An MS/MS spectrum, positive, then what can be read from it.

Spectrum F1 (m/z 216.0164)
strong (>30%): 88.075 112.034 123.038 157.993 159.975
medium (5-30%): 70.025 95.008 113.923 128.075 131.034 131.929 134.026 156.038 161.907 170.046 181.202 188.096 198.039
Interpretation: No formula scored well. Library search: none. Elutes at 3423 s.

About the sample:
Sample origin: Homo sapiens
Instrument: Orbitrap Eclipse
Method: MS/MS in quadrupole linear ion trap
Material: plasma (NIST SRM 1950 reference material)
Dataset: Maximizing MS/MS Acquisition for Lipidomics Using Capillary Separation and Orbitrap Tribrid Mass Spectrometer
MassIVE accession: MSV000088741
